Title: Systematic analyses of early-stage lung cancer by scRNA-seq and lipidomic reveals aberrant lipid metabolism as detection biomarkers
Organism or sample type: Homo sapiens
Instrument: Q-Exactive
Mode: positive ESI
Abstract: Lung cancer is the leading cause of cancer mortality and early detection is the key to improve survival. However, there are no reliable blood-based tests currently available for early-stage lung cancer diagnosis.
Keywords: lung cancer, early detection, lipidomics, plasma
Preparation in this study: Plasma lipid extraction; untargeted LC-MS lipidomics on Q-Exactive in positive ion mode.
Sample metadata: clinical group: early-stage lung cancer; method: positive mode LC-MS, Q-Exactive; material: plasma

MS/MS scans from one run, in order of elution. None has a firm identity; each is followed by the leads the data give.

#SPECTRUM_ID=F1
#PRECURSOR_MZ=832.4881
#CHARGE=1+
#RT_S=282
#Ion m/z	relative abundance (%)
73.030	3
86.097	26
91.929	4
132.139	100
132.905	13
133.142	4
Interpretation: Low-mass fragments fit 132.139 C7H18NO+, 86.097 C5H12N+. Possible markers: 86.097 (leucine or isoleucine immonium). Formula: undetermined. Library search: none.

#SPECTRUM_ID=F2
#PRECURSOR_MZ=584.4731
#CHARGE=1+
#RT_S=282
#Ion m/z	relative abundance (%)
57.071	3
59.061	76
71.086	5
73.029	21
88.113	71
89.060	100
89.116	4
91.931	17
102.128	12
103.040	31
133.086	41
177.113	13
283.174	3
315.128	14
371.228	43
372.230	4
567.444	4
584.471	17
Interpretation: Composition C30H66NO9+; not identified further. Likely class: Organooxygen compounds. A better scan would help confirm this.
Fragment ions: 71.086 C5H11+ | 73.029 C3H5O2+ | 89.060 C4H9O2+ | 103.040 C4H7O3+ | 133.086 C6H13O3+ | 177.113 C8H17O4+ | 371.228 C16H35O9+ | 584.471 C30H66NO9+ precursor

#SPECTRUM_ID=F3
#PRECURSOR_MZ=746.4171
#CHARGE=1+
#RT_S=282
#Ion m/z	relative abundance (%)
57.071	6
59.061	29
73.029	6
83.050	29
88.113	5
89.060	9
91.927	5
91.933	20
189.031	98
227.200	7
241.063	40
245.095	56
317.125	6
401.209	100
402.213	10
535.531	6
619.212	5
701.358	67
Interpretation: Low-mass fragments fit 89.060 C4H9O2+, 73.029 C3H5O2+, 59.061 C2H7N2+, 57.071 C4H9+. Formula: undetermined. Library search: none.

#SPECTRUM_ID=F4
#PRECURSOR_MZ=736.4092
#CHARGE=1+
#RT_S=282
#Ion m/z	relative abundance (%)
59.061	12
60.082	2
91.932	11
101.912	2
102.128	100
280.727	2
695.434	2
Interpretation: Low-mass fragments fit 102.128 C6H16N+, 59.061 C2H7N2+. Formula: undetermined. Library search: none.

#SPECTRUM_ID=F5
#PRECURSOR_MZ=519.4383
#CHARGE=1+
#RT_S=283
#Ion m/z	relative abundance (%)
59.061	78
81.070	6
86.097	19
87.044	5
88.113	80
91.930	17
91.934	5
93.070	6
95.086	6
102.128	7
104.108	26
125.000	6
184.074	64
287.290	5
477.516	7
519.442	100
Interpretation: Low-mass fragments fit 104.108 C5H14NO+, 102.128 C6H16N+, 95.086 C7H11+, 93.070 C7H9+, 88.113 C5H14N+, 87.044 C4H7O2+, 86.097 C5H12N+, 81.070 C6H9+, 59.061 C2H7N2+. Possible markers: 104.108 (choline). Formula: undetermined. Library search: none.

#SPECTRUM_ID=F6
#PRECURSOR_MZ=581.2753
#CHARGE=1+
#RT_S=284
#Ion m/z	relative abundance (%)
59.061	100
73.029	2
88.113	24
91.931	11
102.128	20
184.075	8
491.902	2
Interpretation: Low-mass fragments fit 102.128 C6H16N+, 88.113 C5H14N+, 59.061 C2H7N2+. Formula: undetermined. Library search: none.

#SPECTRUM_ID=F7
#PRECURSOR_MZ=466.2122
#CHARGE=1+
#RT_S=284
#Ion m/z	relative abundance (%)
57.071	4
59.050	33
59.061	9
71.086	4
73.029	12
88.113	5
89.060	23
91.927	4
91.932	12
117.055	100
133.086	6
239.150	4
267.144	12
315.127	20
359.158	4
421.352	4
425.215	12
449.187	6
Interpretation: Formula candidates: C29H28N3O3+ 0.58; C21H32N5O5S+ 0.12. If right, neutral C29H27N3O3, [M+H]+. If C29H28N3O3+: fragment formulas: 449.187 C29H25N2O3+, 117.055 C5H9O3+, 88.113 C5H14N+, 73.029 C3H5O2+, 71.086 C5H11+, 59.061 C2H7N2+, 59.050 C3H7O+. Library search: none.

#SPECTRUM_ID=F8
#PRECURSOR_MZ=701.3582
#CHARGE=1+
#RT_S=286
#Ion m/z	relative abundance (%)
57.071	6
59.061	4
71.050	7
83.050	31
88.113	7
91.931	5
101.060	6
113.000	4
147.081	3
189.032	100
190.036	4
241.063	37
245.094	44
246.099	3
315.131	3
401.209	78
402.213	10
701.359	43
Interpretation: Ion formula probably C35H59O10P2+.
Fragment ions: 57.071 C4H9+ | 71.050 C4H7O+ | 83.050 C5H7O+ | 101.060 C5H9O2+ | 189.032 C7H10O4P+ | 241.063 C11H14O4P+ | 245.094 C11H18O4P+ | 401.209 C20H34O6P+ | 701.359 C35H59O10P2+ precursor
Ranked candidates for C35H58O10P2 [M+H]+: COP(=O)(OCC(CO)(CO)COP(=O)(OC)Oc1ccc(C(C)(C)C)cc1C(C)(C)C)Oc1ccc(C(C)(C)C)cc1C(C)(C)C (in silico): 14% | none of these: 86%

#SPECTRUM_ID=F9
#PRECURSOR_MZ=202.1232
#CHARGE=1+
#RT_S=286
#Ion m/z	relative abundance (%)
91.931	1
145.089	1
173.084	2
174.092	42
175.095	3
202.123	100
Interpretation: [M+H]+ of C13H15NO; best candidate, uncertain: 6-ethoxy-2,4-dimethylquinoline, CCOc1ccc2nc(C)cc(C)c2c1.
Fragment ions: 174.092 C11H12NO+ (C2H4 lost) | 202.123 C13H16NO+ precursor
Ranked candidates for C13H15NO [M+H]+: 6-ethoxy-2,4-dimethylquinoline, CCOc1ccc2nc(C)cc(C)c2c1: 67% | none of these: 33%

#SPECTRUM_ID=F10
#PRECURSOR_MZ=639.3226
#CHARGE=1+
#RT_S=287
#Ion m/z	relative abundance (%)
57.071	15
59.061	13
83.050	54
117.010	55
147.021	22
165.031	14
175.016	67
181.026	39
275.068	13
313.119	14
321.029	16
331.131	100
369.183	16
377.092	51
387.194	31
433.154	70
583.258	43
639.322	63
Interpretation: Low-mass fragments fit 59.061 C2H7N2+, 57.071 C4H9+. Formula: undetermined. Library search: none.

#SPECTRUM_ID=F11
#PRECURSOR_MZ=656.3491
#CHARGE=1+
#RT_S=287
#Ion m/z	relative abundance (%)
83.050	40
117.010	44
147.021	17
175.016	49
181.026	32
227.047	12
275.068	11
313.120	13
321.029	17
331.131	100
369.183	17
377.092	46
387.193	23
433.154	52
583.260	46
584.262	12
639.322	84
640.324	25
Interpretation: Neutral losses: NH3 to 639.322. Formula: undetermined. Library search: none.

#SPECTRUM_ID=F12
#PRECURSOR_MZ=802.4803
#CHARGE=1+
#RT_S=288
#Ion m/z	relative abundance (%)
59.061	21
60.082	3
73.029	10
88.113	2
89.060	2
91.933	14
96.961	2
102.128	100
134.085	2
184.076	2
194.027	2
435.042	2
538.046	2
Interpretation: Low-mass fragments fit 102.128 C6H16N+, 73.029 C3H5O2+, 59.061 C2H7N2+. Formula: undetermined. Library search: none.

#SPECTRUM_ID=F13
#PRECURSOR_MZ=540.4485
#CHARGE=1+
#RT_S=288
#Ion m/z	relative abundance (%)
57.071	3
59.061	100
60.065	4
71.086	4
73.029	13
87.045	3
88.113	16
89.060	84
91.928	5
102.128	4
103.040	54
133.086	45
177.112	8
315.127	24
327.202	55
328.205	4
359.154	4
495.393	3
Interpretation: Likely formula C28H58O8 ([M+NH4]+, ion C28H62NO8+).
Fragment ions: 71.086 C5H11+ | 73.029 C3H5O2+ | 103.040 C4H7O3+ | 327.202 C14H31O8+
Ranked candidates for C28H58O8 [M+NH4]+: CCCCCCCCCCCCCCOCCOCCOCCOCCOCCOCCOCCO: 38% | CCCCCCCCCCCCC(C)OCCOCCOCCOCCOCCOCCOCCO (in silico): 3% | none of these: 59%

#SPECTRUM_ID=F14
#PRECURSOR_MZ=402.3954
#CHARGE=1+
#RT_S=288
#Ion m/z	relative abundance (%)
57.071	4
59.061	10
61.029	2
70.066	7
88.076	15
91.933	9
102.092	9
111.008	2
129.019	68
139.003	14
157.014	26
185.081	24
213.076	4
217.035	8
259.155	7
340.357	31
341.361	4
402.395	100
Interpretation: Low-mass fragments fit 88.076 C4H10NO+, 70.066 C4H8N+, 59.061 C2H7N2+, 57.071 C4H9+. Formula: undetermined. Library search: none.

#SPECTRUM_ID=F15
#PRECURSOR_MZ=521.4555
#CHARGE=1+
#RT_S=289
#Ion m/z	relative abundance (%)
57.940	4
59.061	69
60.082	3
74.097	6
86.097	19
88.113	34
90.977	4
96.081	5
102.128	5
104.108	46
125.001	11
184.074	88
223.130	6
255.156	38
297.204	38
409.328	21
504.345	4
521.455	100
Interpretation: Low-mass fragments fit 104.108 C5H14NO+, 102.128 C6H16N+, 96.081 C6H10N+, 88.113 C5H14N+, 86.097 C5H12N+, 74.097 C4H12N+, 59.061 C2H7N2+. Possible markers: 104.108 (choline). Formula: undetermined. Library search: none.

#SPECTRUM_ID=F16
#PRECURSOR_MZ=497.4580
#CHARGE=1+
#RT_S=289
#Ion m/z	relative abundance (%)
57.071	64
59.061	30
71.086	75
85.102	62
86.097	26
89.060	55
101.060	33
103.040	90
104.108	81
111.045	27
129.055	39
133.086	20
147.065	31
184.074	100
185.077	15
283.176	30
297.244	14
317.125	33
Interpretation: Low-mass fragments fit 104.108 C5H14NO+, 103.040 C4H7O3+, 89.060 C4H9O2+, 86.097 C5H12N+, 85.102 C6H13+, 71.086 C5H11+, 59.061 C2H7N2+, 57.071 C4H9+. Possible markers: 104.108 (choline), 89.060 (polyethylene glycol unit). Formula: undetermined. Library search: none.

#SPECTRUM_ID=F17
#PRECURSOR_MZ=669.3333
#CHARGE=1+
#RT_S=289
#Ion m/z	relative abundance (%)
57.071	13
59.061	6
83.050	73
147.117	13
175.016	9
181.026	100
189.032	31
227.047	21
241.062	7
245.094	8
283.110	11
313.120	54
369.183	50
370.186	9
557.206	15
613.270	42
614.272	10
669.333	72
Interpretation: Likely formula C34H54O9P2 ([M+H]+, ion C34H55O9P2+).
Fragment ions: 57.071 C4H9+ | 83.050 C5H7O+ | 147.117 C11H15+ | 175.016 C6H8O4P+ | 181.026 C5H10O5P+ | 189.032 C7H10O4P+ | 227.047 C10H12O4P+ | 241.062 C11H14O4P+ | 245.094 C11H18O4P+ | 283.110 C14H20O4P+ | 313.120 C15H22O5P+ | 369.183 C19H30O5P+ | 557.206 C26H39O9P2+ | 613.270 C30H47O9P2+ (C4H8 lost) | 669.333 C34H55O9P2+ precursor
Ranked candidates for C34H54O9P2 [M+H]+: COP(=O)(OCC1(CO)COP(=O)(Oc2ccc(C(C)(C)C)cc2C(C)(C)C)OC1)Oc1ccc(C(C)(C)C)cc1C(C)(C)C (in silico): 19% | none of these: 81%

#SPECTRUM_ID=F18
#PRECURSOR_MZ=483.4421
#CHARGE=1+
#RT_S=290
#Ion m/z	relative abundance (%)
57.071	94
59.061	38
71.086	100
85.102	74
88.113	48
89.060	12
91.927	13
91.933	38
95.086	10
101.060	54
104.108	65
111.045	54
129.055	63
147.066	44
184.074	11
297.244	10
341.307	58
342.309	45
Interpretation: Likely formula C30H58O4 ([M+H]+, ion C30H59O4+). A better scan would help confirm this.
Fragment ions: 57.071 C4H9+ | 71.086 C5H11+ | 85.102 C6H13+ | 95.086 C7H11+ | 101.060 C5H9O2+ | 111.045 C6H7O2+ | 129.055 C6H9O3+ | 147.066 C6H11O4+ | 297.244 C18H33O3+ | 341.307 C21H41O3+
Ranked candidates for C30H58O4 [M+H]+: bis(10-methylundecyl) hexanedioate, CC(C)CCCCCCCCCOC(=O)CCCCC(=O)OCCCCCCCCCC(C)C: 7% | didodecyl hexanedioate, CCCCCCCCCCCCOC(=O)CCCCC(=O)OCCCCCCCCCCCC: 7% | bis(2-ethyldecyl) hexanedioate, CCCCCCCCC(CC)COC(=O)CCCCC(=O)OCC(CC)CCCCCCCC: 3% | bis(2-butyloctyl) hexanedioate, CCCCCCC(CCCC)COC(=O)CCCCC(=O)OCC(CCCC)CCCCCC: 3% | none of these: 80%

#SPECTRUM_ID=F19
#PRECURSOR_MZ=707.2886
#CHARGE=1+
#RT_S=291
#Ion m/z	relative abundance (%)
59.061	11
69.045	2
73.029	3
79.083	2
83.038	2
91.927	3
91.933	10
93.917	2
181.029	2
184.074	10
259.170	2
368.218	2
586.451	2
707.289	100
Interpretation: Low-mass fragments fit 73.029 C3H5O2+, 69.045 C3H5N2+, 59.061 C2H7N2+. Formula: undetermined. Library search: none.

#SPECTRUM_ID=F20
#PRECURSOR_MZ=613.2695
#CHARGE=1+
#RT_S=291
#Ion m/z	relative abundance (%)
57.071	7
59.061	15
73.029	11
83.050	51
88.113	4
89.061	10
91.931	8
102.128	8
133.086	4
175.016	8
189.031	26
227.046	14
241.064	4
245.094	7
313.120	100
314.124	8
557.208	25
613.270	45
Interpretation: Neutral losses: C4H8 to 557.208. Low-mass fragments fit 102.128 C6H16N+, 89.061 C4H9O2+, 73.029 C3H5O2+, 59.061 C2H7N2+, 57.071 C4H9+. Formula: undetermined. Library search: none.

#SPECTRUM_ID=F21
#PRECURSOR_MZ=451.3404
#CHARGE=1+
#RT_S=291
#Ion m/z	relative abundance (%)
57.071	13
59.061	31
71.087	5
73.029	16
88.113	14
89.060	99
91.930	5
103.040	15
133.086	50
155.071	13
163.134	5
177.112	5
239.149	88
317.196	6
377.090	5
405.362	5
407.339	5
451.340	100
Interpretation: Low-mass fragments fit 103.040 C4H7O3+, 89.060 C4H9O2+, 88.113 C5H14N+, 73.029 C3H5O2+, 71.087 C5H11+, 59.061 C2H7N2+, 57.071 C4H9+. Possible markers: 89.060 (polyethylene glycol unit). Formula: undetermined. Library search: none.

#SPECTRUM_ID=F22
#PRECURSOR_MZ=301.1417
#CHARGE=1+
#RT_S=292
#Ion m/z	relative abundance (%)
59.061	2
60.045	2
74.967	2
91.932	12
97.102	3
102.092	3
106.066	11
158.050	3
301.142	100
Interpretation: Low-mass fragments fit 106.066 C7H8N+, 97.102 C7H13+, 60.045 C2H6NO+, 59.061 C2H7N2+. Formula: undetermined. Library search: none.

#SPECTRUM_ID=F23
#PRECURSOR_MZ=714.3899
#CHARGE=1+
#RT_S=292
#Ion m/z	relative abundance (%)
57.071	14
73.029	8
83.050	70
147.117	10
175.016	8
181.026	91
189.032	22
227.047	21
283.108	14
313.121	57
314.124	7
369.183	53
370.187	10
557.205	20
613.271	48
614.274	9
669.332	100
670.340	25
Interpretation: Neutral losses: C2H7N to 669.332. Low-mass fragments fit 147.117 C11H15+, 73.029 C3H5O2+, 57.071 C4H9+. Formula: undetermined. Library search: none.

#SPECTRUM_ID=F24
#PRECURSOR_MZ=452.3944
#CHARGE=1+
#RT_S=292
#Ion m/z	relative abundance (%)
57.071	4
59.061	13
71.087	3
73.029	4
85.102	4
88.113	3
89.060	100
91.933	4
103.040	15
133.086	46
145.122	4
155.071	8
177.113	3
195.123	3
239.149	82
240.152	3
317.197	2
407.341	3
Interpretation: [M+NH4]+ of C24H50O6; probably CCCCCCCCCCCCCCOCCOCCOCCOCCOCCO or a near isomer.
Fragment ions: 73.029 C3H5O2+ | 103.040 C4H7O3+ | 155.071 C8H11O3+ | 239.149 C10H23O6+
Ranked candidates for C24H50O6 [M+NH4]+: CCCCCCCCCCCCCCOCCOCCOCCOCCOCCO: 73% | none of these: 27%

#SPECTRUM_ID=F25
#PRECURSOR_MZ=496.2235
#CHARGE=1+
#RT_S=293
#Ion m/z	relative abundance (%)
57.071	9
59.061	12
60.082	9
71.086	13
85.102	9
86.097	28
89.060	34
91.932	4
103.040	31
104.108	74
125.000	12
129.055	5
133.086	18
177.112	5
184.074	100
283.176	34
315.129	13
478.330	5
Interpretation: Low-mass fragments fit 104.108 C5H14NO+, 103.040 C4H7O3+, 89.060 C4H9O2+, 86.097 C5H12N+, 85.102 C6H13+, 71.086 C5H11+, 60.082 C3H10N+, 59.061 C2H7N2+, 57.071 C4H9+. Possible markers: 104.108 (choline), 89.060 (polyethylene glycol unit). Formula: undetermined. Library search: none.
